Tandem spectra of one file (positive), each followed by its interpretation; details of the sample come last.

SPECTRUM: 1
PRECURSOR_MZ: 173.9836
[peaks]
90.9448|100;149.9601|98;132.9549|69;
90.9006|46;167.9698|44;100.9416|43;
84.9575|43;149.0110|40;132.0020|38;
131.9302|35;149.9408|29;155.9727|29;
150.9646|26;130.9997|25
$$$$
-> Likely inorganic or metal-containing ion. A better scan would help confirm this. Confidence 0.75. Elutes at 14.9 min.

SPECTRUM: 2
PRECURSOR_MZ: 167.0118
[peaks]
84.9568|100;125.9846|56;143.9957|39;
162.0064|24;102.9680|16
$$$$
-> Likely inorganic or metal-containing ion. Confidence 0.80. Elutes at 14.8 min.

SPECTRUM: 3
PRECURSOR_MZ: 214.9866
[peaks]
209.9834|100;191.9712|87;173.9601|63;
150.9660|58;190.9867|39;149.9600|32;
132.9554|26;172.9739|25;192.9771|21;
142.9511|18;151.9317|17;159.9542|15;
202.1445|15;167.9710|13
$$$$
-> Likely inorganic or metal-containing ion. Confidence 0.80. Elutes at 14.9 min.

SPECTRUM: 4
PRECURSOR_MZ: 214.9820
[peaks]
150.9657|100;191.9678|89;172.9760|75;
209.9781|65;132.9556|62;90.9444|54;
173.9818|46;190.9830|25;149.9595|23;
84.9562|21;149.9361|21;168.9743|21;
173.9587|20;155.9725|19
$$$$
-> Likely inorganic or metal-containing ion. Confidence 0.80. Elutes at 15.0 min.

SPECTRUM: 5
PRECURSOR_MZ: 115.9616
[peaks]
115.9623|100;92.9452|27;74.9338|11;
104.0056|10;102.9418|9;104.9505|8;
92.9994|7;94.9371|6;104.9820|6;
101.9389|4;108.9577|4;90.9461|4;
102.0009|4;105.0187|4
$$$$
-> Likely inorganic or metal-containing ion. A better scan would help confirm this. Confidence 0.74. Elutes at 14.7 min.

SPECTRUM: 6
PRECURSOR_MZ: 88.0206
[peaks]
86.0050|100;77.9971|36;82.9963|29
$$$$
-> Ion formula probably C3H6NS+. A better scan would help confirm this. Elutes at 14.8 min.

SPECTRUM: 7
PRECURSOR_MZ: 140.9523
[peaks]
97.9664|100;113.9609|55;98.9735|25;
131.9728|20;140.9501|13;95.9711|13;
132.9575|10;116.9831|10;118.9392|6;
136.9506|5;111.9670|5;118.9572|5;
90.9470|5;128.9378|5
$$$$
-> Likely inorganic or metal-containing ion. Confidence 0.80. Elutes at 15.0 min.

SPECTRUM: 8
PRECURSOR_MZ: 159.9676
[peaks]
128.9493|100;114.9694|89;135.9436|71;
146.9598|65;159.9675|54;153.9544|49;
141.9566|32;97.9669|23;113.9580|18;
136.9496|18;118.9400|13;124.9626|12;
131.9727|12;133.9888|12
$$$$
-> Likely inorganic or metal-containing ion. Confidence 0.80. Elutes at 14.9 min.

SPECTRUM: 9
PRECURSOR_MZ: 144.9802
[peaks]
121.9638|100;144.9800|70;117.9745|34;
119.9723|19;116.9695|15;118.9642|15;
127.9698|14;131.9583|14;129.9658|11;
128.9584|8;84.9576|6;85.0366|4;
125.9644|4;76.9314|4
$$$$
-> Likely inorganic or metal-containing ion. Confidence 0.80. Elutes at 14.7 min.

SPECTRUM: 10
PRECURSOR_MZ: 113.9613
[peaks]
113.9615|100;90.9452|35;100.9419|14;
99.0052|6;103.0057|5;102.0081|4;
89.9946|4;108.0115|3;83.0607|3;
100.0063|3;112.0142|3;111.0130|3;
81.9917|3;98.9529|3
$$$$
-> Likely inorganic or metal-containing ion. Confidence 0.80. Elutes at 14.8 min.

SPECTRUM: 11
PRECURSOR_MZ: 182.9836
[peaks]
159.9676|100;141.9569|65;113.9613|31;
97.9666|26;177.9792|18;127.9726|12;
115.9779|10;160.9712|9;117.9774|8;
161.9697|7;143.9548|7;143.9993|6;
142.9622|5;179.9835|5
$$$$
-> Likely inorganic or metal-containing ion. Confidence 0.80. Elutes at 14.8 min.

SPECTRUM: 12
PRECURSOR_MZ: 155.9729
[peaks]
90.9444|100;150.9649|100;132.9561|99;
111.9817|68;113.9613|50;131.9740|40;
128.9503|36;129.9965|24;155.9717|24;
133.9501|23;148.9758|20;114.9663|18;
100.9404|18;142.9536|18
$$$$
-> Likely inorganic or metal-containing ion. Confidence 0.80. Elutes at 14.9 min.

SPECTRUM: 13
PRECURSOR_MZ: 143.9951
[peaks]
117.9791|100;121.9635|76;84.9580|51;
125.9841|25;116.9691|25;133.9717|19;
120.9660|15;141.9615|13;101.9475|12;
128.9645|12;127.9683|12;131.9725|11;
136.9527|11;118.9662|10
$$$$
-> Likely inorganic or metal-containing ion. Confidence 0.80. Elutes at 14.8 min.

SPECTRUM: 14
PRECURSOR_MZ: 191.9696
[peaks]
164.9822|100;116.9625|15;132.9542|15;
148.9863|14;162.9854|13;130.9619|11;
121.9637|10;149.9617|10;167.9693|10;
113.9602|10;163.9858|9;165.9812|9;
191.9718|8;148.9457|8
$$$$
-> Likely inorganic or metal-containing ion. A better scan would help confirm this. Confidence 0.78. Elutes at 15.0 min.

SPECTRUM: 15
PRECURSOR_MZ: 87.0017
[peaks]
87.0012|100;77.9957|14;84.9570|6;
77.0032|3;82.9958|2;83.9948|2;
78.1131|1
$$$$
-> Likely inorganic or metal-containing ion. A better scan would help confirm this. Confidence 0.76. Elutes at 14.9 min.

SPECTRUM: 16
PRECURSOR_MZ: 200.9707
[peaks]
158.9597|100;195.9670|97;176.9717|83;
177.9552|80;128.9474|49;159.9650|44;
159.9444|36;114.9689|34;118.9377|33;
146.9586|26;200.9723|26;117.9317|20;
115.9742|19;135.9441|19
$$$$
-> Likely inorganic or metal-containing ion. Confidence 0.80. Elutes at 14.8 min.

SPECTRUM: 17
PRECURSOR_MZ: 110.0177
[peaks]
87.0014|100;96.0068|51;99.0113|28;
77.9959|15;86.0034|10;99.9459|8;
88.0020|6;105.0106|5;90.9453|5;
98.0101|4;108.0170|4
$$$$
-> Probably not a sample metabolite as such: magnesium adduct ion, MgC2H7O2Na+. Confidence 0.81. Elutes at 14.9 min.

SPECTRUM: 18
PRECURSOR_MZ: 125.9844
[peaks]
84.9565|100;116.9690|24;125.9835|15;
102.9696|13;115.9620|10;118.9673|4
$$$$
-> Likely inorganic or metal-containing ion. Confidence 0.80. Elutes at 14.8 min.

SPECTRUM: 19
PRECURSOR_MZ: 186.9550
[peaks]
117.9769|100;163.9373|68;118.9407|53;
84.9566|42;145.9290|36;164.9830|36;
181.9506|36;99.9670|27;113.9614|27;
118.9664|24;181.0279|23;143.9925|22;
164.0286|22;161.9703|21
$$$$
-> Likely inorganic or metal-containing ion. A better scan would help confirm this. Confidence 0.74. Elutes at 15.0 min.

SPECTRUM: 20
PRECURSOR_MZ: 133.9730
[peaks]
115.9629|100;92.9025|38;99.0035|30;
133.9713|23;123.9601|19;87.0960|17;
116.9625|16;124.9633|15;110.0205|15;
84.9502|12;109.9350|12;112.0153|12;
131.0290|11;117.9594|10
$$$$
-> Likely formula C3H3NOS2 ([M+H]+, ion C3H4NOS2+). Elutes at 14.7 min.

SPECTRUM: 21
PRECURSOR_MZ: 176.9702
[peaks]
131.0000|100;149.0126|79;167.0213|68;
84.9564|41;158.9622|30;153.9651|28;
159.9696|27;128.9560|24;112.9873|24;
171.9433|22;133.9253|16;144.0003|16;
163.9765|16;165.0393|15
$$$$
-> Ion formula probably CH7O6P2+. Some main peaks are unassigned, so the spectrum may be mixed. Elutes at 14.8 min.

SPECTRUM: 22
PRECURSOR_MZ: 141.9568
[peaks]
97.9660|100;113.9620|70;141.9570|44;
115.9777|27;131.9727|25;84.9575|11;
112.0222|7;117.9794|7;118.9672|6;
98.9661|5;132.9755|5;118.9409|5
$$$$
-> Likely inorganic or metal-containing ion. Confidence 0.80. Elutes at 14.9 min.

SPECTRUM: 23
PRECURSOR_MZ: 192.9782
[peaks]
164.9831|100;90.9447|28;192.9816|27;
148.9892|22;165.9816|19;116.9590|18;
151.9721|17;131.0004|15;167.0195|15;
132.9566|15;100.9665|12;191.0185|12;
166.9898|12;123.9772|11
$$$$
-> Ion formula probably C5H5O6S+. A better scan would help confirm this. Some main peaks are unassigned, so the spectrum may be mixed. Elutes at 15.0 min.

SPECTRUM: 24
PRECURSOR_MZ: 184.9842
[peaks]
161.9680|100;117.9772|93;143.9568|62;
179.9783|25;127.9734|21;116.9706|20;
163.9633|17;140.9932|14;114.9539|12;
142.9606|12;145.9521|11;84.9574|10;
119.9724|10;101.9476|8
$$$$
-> Likely inorganic or metal-containing ion. Confidence 0.80. Elutes at 14.7 min.

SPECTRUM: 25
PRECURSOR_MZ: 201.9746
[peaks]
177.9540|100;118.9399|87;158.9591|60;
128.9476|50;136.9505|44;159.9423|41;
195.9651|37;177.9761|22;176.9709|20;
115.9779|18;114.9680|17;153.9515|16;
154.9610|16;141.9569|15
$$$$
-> Likely inorganic or metal-containing ion. Confidence 0.80. Elutes at 15.0 min.

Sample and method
Source: Mus musculus
Acquired on: maXis
Sample metadata: strain: C57Bl/6; genotype: Iga knockout; treatment: high-fat diet; material: feces; method: reverse phase C18, ESI positive, maXis Impact HD; health: NASH, HCC, no IgA; extract: ethanol-water (9:1); antibiotics: none; time: 11 months
Study: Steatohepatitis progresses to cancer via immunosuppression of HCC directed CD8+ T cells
